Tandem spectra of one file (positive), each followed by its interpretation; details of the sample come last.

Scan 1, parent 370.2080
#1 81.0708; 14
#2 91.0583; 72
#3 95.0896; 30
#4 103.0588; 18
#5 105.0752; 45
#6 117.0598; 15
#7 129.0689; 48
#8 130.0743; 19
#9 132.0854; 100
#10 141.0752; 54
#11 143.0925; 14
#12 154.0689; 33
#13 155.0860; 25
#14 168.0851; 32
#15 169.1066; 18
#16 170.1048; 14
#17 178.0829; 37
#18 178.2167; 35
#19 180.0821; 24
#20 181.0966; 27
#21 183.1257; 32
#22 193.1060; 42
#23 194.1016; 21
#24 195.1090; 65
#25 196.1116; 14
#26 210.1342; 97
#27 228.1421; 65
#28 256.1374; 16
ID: Low-mass fragments fit 170.1048 C6H12N5O+, 155.0860 C12H11+, 81.0708 C6H9+. No formula scored well. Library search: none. Elutes at 290 s.

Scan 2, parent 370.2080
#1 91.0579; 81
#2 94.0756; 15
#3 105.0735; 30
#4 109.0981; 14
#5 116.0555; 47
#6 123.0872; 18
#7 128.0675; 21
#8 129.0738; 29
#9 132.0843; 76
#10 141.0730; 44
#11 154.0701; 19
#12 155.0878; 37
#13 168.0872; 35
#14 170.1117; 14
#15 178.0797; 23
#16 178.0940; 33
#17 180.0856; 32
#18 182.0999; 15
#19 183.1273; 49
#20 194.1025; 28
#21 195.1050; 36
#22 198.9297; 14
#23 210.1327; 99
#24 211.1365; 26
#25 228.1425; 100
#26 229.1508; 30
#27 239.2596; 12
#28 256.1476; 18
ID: Tentative formulas, best first: C19H32NO4S+, score 0.36. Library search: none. Elutes at 291 s.

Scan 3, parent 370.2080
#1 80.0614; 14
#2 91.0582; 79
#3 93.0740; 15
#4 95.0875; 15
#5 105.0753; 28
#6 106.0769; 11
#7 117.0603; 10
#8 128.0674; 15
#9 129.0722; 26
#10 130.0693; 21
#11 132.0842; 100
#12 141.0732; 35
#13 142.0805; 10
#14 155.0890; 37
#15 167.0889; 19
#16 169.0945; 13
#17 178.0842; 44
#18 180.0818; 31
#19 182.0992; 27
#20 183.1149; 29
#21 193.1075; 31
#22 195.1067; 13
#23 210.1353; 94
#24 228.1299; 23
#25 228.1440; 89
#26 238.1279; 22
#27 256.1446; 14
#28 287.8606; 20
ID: Best ion formula, uncertain: C19H32NO4S+. Elutes at 292 s.

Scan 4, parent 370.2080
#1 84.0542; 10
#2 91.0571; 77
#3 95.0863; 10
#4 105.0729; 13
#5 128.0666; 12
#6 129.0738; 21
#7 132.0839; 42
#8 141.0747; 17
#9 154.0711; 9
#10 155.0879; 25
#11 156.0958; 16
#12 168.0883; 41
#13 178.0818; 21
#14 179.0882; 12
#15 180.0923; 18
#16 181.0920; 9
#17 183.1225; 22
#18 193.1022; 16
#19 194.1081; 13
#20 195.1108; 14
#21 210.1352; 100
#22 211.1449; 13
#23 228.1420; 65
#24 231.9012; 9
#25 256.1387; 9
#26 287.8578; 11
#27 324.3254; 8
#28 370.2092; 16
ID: Low-mass fragments fit 95.0863 C7H11+. No formula scored well. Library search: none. Elutes at 292 s.

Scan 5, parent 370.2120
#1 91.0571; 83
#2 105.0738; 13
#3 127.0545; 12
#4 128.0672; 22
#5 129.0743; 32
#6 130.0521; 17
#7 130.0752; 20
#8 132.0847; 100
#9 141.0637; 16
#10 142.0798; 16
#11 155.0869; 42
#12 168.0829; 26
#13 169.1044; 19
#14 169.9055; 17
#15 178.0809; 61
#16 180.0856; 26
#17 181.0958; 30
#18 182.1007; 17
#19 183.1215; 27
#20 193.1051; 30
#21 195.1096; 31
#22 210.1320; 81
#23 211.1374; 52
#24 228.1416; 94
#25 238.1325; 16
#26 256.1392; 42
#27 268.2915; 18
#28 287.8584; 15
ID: Low-mass fragments fit 155.0869 C12H11+, 127.0545 C10H7+. No formula scored well. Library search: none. Elutes at 294 s.

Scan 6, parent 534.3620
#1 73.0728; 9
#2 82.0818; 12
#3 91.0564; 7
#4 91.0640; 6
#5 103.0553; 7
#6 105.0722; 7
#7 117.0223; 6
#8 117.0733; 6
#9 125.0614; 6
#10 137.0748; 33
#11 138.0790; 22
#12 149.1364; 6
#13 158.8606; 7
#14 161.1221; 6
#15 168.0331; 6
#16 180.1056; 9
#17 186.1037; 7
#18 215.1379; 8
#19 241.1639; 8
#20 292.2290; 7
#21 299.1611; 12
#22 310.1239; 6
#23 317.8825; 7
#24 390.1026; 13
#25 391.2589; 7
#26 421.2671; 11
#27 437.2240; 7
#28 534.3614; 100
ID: Best ion formula, uncertain: C34H48NO4+. This scan alone may not settle the call. Elutes at 295 s.

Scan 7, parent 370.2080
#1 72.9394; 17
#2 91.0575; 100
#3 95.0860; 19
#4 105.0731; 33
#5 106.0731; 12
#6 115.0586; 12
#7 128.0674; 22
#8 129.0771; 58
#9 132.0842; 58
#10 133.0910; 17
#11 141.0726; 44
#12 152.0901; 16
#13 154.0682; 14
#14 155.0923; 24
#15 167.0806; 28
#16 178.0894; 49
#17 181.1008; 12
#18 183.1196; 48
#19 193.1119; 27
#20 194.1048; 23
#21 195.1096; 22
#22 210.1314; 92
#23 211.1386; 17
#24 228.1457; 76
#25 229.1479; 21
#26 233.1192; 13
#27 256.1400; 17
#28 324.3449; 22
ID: Low-mass fragments fit 95.0860 C7H11+. No formula scored well. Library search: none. Elutes at 296 s.

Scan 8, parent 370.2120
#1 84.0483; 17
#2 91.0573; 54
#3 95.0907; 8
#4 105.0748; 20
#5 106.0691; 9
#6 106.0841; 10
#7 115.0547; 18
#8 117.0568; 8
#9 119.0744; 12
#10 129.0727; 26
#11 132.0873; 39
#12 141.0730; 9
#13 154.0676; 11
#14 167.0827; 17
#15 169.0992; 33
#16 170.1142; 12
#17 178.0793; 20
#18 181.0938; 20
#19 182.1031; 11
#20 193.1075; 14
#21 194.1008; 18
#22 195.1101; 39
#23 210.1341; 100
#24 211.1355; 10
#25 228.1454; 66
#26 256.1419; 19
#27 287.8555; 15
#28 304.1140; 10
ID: Low-mass fragments fit 167.0827 C8H11N2O2+, 115.0547 C9H7+. No formula scored well. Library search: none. Elutes at 297 s.

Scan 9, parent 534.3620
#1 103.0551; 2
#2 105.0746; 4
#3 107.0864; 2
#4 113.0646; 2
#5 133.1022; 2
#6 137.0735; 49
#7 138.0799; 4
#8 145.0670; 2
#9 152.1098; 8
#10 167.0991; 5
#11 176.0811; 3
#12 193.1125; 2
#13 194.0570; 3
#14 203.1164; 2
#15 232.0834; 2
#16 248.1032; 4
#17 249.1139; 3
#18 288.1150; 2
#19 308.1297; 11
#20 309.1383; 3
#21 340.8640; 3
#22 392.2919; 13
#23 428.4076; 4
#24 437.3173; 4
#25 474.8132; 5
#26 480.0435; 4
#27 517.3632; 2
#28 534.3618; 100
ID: Best ion formula, uncertain: C34H48NO4+. This scan alone may not settle the call. Elutes at 299 s.

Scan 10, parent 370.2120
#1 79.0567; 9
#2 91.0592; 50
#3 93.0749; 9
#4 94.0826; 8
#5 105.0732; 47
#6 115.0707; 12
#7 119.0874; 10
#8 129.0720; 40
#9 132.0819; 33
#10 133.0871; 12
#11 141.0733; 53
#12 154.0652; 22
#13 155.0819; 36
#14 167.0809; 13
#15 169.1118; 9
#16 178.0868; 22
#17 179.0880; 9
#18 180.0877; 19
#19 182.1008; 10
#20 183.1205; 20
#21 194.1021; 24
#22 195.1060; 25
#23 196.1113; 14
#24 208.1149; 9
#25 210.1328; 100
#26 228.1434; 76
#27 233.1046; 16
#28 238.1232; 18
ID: Low-mass fragments fit 132.0819 C9H10N+. No formula scored well. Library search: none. Elutes at 299 s.

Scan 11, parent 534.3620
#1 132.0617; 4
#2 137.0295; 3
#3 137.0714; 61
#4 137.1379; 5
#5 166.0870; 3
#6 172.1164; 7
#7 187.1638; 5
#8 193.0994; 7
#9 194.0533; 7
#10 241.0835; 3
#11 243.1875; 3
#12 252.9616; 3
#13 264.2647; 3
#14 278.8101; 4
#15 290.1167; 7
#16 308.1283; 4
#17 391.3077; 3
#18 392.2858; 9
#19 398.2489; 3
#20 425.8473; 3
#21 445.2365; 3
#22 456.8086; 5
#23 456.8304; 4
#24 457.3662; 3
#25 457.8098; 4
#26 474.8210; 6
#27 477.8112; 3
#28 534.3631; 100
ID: Best ion formula, uncertain: C34H48NO4+. This scan alone may not settle the call. Elutes at 299 s.

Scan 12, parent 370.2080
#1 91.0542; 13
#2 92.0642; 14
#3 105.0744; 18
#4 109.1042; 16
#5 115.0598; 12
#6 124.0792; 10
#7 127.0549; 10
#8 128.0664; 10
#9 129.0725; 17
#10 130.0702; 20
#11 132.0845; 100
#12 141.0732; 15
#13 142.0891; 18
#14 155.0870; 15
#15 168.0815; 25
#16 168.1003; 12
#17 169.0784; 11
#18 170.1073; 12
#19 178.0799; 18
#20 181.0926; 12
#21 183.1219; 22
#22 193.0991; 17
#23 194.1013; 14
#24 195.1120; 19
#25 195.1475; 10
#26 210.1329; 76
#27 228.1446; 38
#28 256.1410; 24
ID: Low-mass fragments fit 155.0870 C12H11+, 127.0549 C10H7+, 91.0542 C7H7+. No formula scored well. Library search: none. Elutes at 300 s.

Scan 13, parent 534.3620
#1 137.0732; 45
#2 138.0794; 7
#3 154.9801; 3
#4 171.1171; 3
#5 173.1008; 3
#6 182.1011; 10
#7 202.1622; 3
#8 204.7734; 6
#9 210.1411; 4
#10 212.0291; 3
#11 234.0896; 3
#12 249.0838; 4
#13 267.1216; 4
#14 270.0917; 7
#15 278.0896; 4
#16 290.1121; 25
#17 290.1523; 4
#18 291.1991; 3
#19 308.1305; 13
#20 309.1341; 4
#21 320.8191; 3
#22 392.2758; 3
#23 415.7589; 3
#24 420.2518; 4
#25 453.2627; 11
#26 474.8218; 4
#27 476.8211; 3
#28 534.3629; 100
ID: Best ion formula, uncertain: C34H48NO4+. This scan alone may not settle the call. Elutes at 300 s.

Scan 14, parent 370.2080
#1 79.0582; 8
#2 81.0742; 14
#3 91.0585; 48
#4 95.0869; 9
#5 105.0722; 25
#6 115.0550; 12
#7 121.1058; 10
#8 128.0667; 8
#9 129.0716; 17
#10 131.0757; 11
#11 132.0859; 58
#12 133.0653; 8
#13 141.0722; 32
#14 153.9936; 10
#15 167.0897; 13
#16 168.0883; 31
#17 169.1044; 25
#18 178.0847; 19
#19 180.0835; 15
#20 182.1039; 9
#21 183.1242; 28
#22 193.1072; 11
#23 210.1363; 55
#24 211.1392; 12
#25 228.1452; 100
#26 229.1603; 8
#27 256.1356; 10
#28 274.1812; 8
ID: Low-mass fragments fit 115.0550 C9H7+, 95.0869 C7H11+. No formula scored well. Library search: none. Elutes at 301 s.

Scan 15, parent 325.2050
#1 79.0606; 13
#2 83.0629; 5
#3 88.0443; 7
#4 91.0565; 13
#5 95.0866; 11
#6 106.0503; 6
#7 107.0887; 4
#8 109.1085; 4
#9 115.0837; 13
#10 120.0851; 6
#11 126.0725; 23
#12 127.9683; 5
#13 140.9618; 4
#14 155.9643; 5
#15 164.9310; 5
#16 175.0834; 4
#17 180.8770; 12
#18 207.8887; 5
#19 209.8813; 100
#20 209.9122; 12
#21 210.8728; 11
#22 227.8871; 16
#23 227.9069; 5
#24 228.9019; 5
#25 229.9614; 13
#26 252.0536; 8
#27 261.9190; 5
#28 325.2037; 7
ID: Low-mass fragments fit 106.0503 C3H8NO3+, 95.0866 C7H11+. No formula scored well. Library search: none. Elutes at 302 s.

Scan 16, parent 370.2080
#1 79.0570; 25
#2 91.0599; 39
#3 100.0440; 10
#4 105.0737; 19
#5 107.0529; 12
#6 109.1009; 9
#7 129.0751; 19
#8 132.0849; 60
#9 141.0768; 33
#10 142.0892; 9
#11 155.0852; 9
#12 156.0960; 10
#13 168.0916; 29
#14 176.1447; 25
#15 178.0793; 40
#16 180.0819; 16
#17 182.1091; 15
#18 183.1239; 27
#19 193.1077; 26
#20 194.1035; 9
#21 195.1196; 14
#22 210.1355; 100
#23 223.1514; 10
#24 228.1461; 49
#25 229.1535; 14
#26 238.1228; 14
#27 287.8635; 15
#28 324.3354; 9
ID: No formula scored well. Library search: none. Elutes at 304 s.

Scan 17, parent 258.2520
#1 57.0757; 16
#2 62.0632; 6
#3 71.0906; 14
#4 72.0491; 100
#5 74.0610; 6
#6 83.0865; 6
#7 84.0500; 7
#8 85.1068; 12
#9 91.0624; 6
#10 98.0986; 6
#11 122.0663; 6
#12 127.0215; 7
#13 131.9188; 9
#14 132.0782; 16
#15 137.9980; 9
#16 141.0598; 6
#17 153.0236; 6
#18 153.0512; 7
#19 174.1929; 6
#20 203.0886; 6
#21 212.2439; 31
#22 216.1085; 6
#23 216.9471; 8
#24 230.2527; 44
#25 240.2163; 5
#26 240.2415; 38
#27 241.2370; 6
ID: Precursor loses H2O to 240.2415. No formula scored well. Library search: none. Elutes at 314 s.

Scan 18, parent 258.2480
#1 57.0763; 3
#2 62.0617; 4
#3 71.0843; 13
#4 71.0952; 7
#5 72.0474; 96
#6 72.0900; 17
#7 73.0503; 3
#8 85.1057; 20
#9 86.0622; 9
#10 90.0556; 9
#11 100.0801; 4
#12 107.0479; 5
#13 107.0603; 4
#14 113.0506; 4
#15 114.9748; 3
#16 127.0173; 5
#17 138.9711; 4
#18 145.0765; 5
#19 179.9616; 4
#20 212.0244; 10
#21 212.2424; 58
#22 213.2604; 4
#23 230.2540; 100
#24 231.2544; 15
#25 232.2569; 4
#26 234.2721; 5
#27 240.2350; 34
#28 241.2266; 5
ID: Precursor loses CH2O2 to 212.2424. No formula scored well. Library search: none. Elutes at 316 s.

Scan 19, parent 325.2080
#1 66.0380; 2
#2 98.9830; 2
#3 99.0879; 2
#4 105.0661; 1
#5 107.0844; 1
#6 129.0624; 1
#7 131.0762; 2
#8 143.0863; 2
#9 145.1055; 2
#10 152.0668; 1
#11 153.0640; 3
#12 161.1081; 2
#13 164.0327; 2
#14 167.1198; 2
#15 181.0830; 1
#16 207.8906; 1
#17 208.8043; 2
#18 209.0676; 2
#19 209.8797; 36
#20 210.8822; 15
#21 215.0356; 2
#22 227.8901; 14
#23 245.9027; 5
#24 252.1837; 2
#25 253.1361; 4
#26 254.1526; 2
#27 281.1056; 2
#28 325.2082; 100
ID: Low-mass fragments fit 167.1198 C9H15N2O+, 161.1081 C10H13N2+. No formula scored well. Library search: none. Elutes at 316 s.

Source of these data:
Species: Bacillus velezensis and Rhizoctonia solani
MS platform: Xevo G2 Q-Tof
Preparation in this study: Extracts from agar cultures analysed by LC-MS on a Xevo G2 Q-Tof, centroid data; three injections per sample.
Study design: Bacillus velezensis was grown alone and in co-culture with the pathogens Burkholderia glumae, Gaeumannomyces graminis and Rhizoctonia solani on LB or PDA. Extracts from monocultures, co-culture zones and interaction zones were compared with medium blanks to study metabolites produced during antagonism.
Sample metadata: setting: interaction zone; treatment: co-culture with R. solani
Study: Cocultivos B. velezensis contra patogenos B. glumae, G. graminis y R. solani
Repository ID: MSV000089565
